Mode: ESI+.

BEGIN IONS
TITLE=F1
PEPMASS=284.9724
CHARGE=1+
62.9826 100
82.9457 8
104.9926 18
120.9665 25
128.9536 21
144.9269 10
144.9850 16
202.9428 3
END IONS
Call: Likely inorganic or metal-containing ion. Confidence 0.80. The spectrum may be mixed. Observed at 14 s.

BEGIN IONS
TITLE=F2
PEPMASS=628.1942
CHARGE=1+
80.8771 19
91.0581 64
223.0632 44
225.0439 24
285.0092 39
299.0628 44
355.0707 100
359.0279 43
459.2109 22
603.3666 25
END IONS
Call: Likely siloxane background ion. Confidence 0.95. Observed at 26 s.

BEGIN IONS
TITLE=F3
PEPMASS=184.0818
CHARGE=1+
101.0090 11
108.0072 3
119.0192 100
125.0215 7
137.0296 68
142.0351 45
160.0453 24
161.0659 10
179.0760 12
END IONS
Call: Likely magnesium adduct ion: MgC7H14NO3+. Confidence 0.67. Observed at 27 s.

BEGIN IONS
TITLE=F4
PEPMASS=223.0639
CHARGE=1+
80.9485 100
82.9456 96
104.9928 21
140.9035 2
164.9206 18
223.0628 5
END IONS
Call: Likely inorganic or metal-containing ion. Confidence 0.80. Observed at 10 s.

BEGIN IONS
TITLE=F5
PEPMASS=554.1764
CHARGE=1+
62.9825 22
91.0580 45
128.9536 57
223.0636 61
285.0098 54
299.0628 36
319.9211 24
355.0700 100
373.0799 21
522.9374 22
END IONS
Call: [M+Na]+ of C26H30FN3O6S; probably Aseripide, CC(C(=O)O)c1cccc(NC(=O)NCC(=O)N2C(C(=O)OC(C)(C)C)CSC2c2ccccc2F)c1 or a near isomer. Confidence 0.77. Observed at 20 s.
Structure candidates for C26H30FN3O6S [M+Na]+, most likely first: 77% Aseripide, CC(C(=O)O)c1cccc(NC(=O)NCC(=O)N2C(C(=O)OC(C)(C)C)CSC2c2ccccc2F)c1; 23% none of these
Assigned peaks: 91.0580: C4H11S+

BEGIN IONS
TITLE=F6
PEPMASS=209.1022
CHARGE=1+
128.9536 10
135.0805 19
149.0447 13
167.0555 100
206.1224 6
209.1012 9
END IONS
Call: Ion formula probably C8H17O6+. Confidence 0.56. Observed at 26 s.
Structure candidates for C8H16O6 [M+H]+, most likely first: 19% propan-2-yl (2S,3R,4R)-2,3,4,5-tetrahydroxypentanoate, CC(C)OC(=O)C(O)C(O)C(O)CO; 81% none of these
Assigned peaks: 209.1012: C8H17O6+ (precursor); 167.0555: C5H11O6+ (loss of C3H6); 149.0447: C5H9O5+ (loss of C3H8O)

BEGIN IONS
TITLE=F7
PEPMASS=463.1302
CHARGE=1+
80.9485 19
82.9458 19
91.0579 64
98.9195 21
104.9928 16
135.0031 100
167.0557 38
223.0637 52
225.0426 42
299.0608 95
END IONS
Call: Ion formula probably C23H22F3N2O3S+. A better scan would help confirm this. Confidence 0.88. Observed at 11 s.
Assigned peaks: 299.0608: C14H12F3NOS+•; 135.0031: C3H4FN2OS+; 104.9928: C2H2FN2S+; 91.0579: C4H11S+

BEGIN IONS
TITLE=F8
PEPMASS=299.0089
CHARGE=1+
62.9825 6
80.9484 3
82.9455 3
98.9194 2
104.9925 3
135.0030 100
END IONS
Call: Unknown. Observed at 11 s.

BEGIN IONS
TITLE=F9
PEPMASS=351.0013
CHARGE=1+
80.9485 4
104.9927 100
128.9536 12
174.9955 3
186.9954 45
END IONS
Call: Likely salt cluster ion: C8H12O8Na5+. Confidence 0.97. Observed at 11 s.

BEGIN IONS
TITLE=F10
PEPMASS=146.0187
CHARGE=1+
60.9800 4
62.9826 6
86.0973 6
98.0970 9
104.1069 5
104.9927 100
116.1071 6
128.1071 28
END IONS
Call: Likely salt cluster ion: C4H6NO2Na2+. Confidence 0.97. Observed at 30 s.

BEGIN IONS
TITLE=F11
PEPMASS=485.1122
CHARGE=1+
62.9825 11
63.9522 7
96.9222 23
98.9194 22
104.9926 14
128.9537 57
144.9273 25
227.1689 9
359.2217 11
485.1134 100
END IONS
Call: Composition C23H21F3N2NaO3S+; not identified further. Another ion of the same compound would help confirm this. Much of the strong signal is not assigned to this ion. Observed at 23 s.

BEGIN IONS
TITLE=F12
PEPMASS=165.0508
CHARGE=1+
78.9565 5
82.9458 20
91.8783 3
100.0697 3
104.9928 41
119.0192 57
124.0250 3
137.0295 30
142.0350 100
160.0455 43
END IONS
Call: Likely magnesium adduct ion: MgC6H9N2O2+. Confidence 0.51. The spectrum may be mixed. Observed at 26 s.

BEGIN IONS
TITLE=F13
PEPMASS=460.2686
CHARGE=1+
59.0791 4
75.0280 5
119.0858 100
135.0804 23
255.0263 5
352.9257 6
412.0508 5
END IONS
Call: Ion formula probably C26H38NO6+. A better scan would help confirm this. Confidence 0.80. Observed at 29 s.
Assigned peaks: 135.0804: C9H11O+; 119.0858: C9H11+

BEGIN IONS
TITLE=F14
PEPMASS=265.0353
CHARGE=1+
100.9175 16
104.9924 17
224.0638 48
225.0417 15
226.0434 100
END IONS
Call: Likely inorganic or metal-containing ion. A better scan would help confirm this. Confidence 0.78. The spectrum may be mixed. Observed at 24 s.

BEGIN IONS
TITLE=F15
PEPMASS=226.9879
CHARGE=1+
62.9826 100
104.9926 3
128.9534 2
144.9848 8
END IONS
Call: Likely salt cluster ion: C4H7O5Na4+. Confidence 0.97. Observed at 14 s.

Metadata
Organism or sample type: Homo sapiens
Acquired on: Thermo Scientific Q Exactive Orbitrap
Study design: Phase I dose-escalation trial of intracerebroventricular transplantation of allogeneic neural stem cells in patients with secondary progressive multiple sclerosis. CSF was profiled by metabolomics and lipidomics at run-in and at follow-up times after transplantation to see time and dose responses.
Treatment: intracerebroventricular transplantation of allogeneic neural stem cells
Method: lipidomics positive mode
Clinical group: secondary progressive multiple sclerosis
Material: cerebrospinal fluid
Time: 1 month after transplantation
Study: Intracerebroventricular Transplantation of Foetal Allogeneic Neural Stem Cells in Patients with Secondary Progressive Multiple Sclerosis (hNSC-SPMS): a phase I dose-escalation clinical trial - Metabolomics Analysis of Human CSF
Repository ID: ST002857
